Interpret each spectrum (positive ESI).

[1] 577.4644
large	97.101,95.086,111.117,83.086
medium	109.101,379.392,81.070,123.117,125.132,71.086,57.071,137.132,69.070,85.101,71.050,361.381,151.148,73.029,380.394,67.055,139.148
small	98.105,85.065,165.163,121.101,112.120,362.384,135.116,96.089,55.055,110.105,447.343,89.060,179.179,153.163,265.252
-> Fragments with one fitting formula: 125.132 C9H17+, 123.117 C9H15+, 121.101 C9H13+, 111.117 C8H15+, 109.101 C8H13+, 97.101 C7H13+, 95.086 C7H11+, 85.101 C6H13+, 85.065 C5H9O+, 83.086 C6H11+, 81.070 C6H9+, 73.029 C3H5O2+, 71.086 C5H11+, 71.050 C4H7O+, 69.070 C5H9+, 67.055 C5H7+, 57.071 C4H9+. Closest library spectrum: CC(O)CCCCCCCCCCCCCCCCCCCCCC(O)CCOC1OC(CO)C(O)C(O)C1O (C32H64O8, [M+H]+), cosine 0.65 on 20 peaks; too weak to name it. RT 16.5 min.

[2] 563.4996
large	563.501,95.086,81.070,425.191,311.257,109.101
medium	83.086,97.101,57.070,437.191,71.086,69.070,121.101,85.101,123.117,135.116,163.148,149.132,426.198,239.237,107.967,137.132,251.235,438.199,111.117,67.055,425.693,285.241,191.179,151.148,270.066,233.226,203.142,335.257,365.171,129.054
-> Fragments with one fitting formula: 163.148 C12H19+, 135.116 C10H15+, 123.117 C9H15+, 121.101 C9H13+, 111.117 C8H15+, 109.101 C8H13+, 97.101 C7H13+, 95.086 C7H11+, 85.101 C6H13+, 83.086 C6H11+, 81.070 C6H9+, 71.086 C5H11+, 69.070 C5H9+, 67.055 C5H7+, 57.070 C4H9+. RT 16.5 min.

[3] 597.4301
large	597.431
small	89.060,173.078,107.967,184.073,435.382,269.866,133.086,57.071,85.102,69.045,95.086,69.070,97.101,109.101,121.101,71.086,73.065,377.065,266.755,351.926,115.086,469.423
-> Fragments with one fitting formula: 121.101 C9H13+, 115.086 C5H11N2O+, 109.101 C8H13+, 97.101 C7H13+, 95.086 C7H11+, 89.060 C4H9O2+, 85.102 C6H13+, 73.065 C4H9O+, 71.086 C5H11+, 69.070 C5H9+, 69.045 C3H5N2+, 57.071 C4H9+. Commonly read as 89.060 (polyethylene glycol unit), though other structures fit. RT 16.7 min.

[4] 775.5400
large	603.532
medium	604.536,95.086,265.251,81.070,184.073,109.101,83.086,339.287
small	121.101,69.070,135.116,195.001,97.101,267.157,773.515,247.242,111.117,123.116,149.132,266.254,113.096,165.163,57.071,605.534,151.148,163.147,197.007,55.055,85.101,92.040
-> Fragments with one fitting formula: 123.116 C9H15+, 111.117 C8H15+, 109.101 C8H13+, 97.101 C7H13+, 95.086 C7H11+, 83.086 C6H11+, 81.070 C6H9+, 69.070 C5H9+. RT 16.8 min.

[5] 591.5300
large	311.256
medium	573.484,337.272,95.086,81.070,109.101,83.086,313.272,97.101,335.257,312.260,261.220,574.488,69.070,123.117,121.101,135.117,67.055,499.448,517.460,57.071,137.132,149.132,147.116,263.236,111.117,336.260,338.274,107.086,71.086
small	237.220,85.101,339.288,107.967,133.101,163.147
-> Fragments with one fitting formula: 149.132 C11H17+, 135.117 C10H15+, 123.117 C9H15+, 121.101 C9H13+, 111.117 C8H15+, 109.101 C8H13+, 107.086 C8H11+, 97.101 C7H13+, 95.086 C7H11+, 85.101 C6H13+, 83.086 C6H11+, 81.070 C6H9+, 71.086 C5H11+, 69.070 C5H9+, 67.055 C5H7+, 57.071 C4H9+. RT 16.8 min.

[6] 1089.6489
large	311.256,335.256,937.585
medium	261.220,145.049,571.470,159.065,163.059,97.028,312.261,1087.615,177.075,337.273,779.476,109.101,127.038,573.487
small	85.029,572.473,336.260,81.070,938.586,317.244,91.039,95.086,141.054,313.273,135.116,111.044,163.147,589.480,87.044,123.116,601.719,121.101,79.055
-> Fragments with one fitting formula: 109.101 C8H13+, 97.028 C5H5O2+, 95.086 C7H11+, 91.039 C3H7O3+, 85.029 C4H5O2+, 81.070 C6H9+. RT 16.8 min.

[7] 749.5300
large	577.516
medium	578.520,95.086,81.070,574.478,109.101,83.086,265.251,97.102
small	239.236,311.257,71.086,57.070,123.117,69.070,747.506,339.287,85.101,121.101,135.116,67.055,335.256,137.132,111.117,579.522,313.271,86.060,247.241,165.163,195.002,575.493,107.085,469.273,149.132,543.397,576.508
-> Fragments with one fitting formula: 123.117 C9H15+, 121.101 C9H13+, 109.101 C8H13+, 97.102 C7H13+, 95.086 C7H11+, 85.101 C6H13+, 83.086 C6H11+, 81.070 C6H9+, 71.086 C5H11+, 69.070 C5H9+, 67.055 C5H7+, 57.070 C4H9+. RT 16.9 min.

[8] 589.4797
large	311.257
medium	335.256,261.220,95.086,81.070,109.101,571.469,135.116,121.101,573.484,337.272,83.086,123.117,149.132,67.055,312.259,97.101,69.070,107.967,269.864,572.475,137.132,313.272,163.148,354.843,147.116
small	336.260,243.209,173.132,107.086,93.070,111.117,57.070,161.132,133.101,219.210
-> Fragments with one fitting formula: 135.116 C10H15+, 123.117 C9H15+, 121.101 C9H13+, 111.117 C8H15+, 109.101 C8H13+, 107.086 C8H11+, 97.101 C7H13+, 95.086 C7H11+, 93.070 C7H9+, 83.086 C6H11+, 81.070 C6H9+, 69.070 C5H9+, 67.055 C5H7+, 57.070 C4H9+. RT 17.0 min.

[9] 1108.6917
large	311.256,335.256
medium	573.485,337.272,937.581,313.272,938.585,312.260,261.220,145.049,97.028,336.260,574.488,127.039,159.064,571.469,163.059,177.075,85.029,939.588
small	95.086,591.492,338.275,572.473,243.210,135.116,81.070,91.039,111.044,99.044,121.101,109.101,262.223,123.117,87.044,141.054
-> Fragments with one fitting formula: 123.117 C9H15+, 121.101 C9H13+, 109.101 C8H13+, 99.044 C5H7O2+, 97.028 C5H5O2+, 95.086 C7H11+, 91.039 C3H7O3+, 87.044 C4H7O2+, 85.029 C4H5O2+, 81.070 C6H9+. RT 17.0 min.

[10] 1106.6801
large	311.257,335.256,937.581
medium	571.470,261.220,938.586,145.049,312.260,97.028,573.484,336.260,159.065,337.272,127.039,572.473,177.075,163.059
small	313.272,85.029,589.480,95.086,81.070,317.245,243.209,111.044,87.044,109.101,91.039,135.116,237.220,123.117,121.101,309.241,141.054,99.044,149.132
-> Fragments with one fitting formula: 109.101 C8H13+, 95.086 C7H11+, 91.039 C3H7O3+, 87.044 C4H7O2+, 85.029 C4H5O2+, 81.070 C6H9+. RT 17.1 min.

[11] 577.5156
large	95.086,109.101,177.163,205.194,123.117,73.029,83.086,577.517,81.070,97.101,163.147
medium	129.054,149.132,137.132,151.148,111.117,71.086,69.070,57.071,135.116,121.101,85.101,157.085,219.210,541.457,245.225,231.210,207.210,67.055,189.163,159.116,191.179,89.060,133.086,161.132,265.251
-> Fragments with one fitting formula: 135.116 C10H15+, 123.117 C9H15+, 121.101 C9H13+, 111.117 C8H15+, 109.101 C8H13+, 97.101 C7H13+, 95.086 C7H11+, 89.060 C4H9O2+, 85.101 C6H13+, 83.086 C6H11+, 81.070 C6H9+, 73.029 C3H5O2+, 71.086 C5H11+, 69.070 C5H9+, 67.055 C5H7+, 57.071 C4H9+. Commonly read as 89.060 (polyethylene glycol unit), though other structures fit. RT 17.2 min.

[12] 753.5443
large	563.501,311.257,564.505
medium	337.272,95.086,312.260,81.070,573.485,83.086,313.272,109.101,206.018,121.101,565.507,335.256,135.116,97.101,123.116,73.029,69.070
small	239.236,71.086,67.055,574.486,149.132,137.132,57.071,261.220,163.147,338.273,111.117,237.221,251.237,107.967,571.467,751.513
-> Fragments with one fitting formula: 135.116 C10H15+, 121.101 C9H13+, 111.117 C8H15+, 109.101 C8H13+, 97.101 C7H13+, 95.086 C7H11+, 83.086 C6H11+, 81.070 C6H9+, 73.029 C3H5O2+, 71.086 C5H11+, 69.070 C5H9+, 67.055 C5H7+, 57.071 C4H9+. RT 17.2 min.

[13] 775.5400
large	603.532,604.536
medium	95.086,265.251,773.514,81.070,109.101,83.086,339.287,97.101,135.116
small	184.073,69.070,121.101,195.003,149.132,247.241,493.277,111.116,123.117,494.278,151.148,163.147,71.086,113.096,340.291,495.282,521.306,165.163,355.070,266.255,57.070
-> Fragments with one fitting formula: 149.132 C11H17+, 123.117 C9H15+, 121.101 C9H13+, 111.116 C8H15+, 109.101 C8H13+, 97.101 C7H13+, 95.086 C7H11+, 83.086 C6H11+, 81.070 C6H9+, 69.070 C5H9+. RT 17.3 min.

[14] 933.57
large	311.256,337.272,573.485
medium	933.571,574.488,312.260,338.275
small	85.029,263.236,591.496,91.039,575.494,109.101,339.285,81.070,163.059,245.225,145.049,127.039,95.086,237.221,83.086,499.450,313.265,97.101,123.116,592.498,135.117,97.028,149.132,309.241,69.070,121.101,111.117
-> Fragments with one fitting formula: 109.101 C8H13+, 91.039 C3H7O3+, 85.029 C4H5O2+, 81.070 C6H9+. RT 17.3 min.

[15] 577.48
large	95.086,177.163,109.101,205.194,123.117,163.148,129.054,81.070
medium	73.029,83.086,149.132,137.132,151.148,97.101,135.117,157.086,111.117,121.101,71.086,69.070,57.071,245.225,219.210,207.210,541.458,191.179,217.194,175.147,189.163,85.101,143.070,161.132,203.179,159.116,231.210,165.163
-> Fragments with one fitting formula: 135.117 C10H15+, 123.117 C9H15+, 121.101 C9H13+, 111.117 C8H15+, 109.101 C8H13+, 97.101 C7H13+, 95.086 C7H11+, 85.101 C6H13+, 83.086 C6H11+, 81.070 C6H9+, 73.029 C3H5O2+, 71.086 C5H11+, 69.070 C5H9+, 57.071 C4H9+. RT 17.3 min.

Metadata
Organism or sample type: Nostoc punctiforme
Instrument: Q Exactive
Preparation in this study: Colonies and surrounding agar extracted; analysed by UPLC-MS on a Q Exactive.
This injection: genotype: wild type; extract: agar surrounding colonies; strain: ATCC 29133 (PCC 73102)
Dataset: Nostoc punctiforme ATCC 29133
